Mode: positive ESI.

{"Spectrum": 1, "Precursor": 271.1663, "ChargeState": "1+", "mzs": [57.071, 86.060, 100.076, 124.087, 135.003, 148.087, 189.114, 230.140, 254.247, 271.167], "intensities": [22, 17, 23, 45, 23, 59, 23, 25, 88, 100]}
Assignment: The ion is C14H19N6+. Another ion of the same compound would help confirm this. Confidence 0.95. tR 5.6 min.
Peak assignments: 271.167: precursor; 230.140: C12H16N5+ (C2H3N lost); 189.114: C10H13N4+ (C4H6N2 lost); 148.087: C8H10N3+; 124.087: C6H10N3+; 57.071: C4H9+

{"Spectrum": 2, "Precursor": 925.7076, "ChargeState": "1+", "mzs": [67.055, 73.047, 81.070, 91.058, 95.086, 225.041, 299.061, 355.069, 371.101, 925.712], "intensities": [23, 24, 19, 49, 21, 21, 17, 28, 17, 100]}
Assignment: Small ions: 95.086 C7H11+, 81.070 C6H9+, 67.055 C5H7+. tR 5.5 min.

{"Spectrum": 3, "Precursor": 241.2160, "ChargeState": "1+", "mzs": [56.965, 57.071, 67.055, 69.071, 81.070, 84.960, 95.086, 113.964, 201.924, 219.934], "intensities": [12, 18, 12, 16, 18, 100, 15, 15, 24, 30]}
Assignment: Ion C15H29O2+, likely [M+H]+ of C15H28O2; structure open. Some main peaks are unassigned, so the spectrum may be mixed. tR 5.9 min.

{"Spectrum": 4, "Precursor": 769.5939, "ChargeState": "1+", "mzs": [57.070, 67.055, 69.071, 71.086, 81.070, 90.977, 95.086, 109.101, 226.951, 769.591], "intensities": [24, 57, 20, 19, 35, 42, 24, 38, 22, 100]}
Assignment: Ion formula probably C44H83NO7P+. The selected precursor is its M+1 isotope peak. Confidence 0.72. tR 5.5 min.

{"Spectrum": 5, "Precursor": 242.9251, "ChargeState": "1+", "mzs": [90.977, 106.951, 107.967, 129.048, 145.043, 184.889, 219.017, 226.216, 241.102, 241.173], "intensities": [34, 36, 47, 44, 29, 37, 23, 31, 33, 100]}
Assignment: No annotation. tR 5.5 min.

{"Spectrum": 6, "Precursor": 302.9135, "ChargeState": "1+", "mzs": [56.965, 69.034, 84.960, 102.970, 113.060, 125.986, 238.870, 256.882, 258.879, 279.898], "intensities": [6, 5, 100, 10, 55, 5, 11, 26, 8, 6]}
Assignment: Likely inorganic or metal-containing ion. Confidence 0.80. tR 5.9 min.

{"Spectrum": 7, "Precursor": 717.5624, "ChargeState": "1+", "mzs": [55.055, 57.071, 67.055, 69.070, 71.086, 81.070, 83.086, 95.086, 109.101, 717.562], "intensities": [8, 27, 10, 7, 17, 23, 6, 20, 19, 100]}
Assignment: Ranked ion formulas (unconfirmed): C44H77O7+ (86% of fragment height). Small ions: 109.101 C8H13+, 95.086 C7H11+, 83.086 C6H11+, 81.070 C6H9+, 71.086 C5H11+, 69.070 C5H9+, 67.055 C5H7+, 57.071 C4H9+, 55.055 C4H7+. tR 5.4 min.

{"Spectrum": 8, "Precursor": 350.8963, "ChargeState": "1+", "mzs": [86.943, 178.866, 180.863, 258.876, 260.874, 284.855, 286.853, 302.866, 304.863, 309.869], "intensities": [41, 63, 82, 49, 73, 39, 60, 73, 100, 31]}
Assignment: Likely inorganic or metal-containing ion. Confidence 0.80. tR 5.8 min.

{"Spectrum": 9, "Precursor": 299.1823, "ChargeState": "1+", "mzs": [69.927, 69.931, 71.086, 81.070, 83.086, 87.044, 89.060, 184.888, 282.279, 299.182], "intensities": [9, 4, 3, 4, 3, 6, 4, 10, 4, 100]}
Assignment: Small ions: 89.060 C4H9O2+, 87.044 C4H7O2+, 83.086 C6H11+, 81.070 C6H9+, 71.086 C5H11+. Often a marker: 89.060 (polyethylene glycol unit); isomers are possible. tR 5.4 min.

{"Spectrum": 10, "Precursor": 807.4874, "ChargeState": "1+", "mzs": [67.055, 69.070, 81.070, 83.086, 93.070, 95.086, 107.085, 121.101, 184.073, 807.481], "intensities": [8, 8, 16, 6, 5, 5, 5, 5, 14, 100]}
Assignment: Small ions: 121.101 C9H13+, 107.085 C8H11+, 95.086 C7H11+, 93.070 C7H9+, 83.086 C6H11+, 81.070 C6H9+, 69.070 C5H9+, 67.055 C5H7+. tR 5.4 min.

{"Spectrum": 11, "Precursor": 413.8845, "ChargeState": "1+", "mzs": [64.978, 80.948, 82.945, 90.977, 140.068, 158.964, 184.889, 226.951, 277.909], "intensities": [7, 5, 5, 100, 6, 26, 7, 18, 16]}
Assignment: Likely inorganic or metal-containing ion. Confidence 0.80. tR 5.6 min.

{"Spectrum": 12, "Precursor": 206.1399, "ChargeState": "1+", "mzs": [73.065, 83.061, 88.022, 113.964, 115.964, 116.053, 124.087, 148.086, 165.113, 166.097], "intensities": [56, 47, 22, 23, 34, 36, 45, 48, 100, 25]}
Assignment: The ion is C10H16N5+. A better scan would help confirm this. Confidence 0.92. tR 5.4 min.
Peak assignments: 165.113: C8H13N4+ (C2H3N lost); 148.086: C8H10N3+ (C2H6N2 lost); 124.087: C6H10N3+ (C4H6N2 lost); 83.061: C4H7N2+

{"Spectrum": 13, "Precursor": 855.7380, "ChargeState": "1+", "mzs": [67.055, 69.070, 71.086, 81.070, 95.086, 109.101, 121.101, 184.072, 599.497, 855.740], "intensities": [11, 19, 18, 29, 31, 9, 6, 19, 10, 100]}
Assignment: Small ions: 121.101 C9H13+, 109.101 C8H13+, 95.086 C7H11+, 81.070 C6H9+, 71.086 C5H11+, 69.070 C5H9+, 67.055 C5H7+. tR 5.5 min.

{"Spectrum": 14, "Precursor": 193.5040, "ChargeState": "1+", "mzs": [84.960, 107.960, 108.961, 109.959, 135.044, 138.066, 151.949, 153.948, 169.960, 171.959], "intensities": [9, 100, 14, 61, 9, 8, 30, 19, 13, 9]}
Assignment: Likely inorganic or metal-containing ion. Confidence 0.65. tR 5.9 min.

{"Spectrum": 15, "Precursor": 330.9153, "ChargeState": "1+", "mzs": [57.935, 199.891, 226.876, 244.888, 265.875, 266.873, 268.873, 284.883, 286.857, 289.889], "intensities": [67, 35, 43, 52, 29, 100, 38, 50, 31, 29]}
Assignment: Likely inorganic or metal-containing ion. Confidence 0.80. tR 5.7 min.

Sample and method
MS platform: Q Exactive Plus
Run type: pooled QC
Method: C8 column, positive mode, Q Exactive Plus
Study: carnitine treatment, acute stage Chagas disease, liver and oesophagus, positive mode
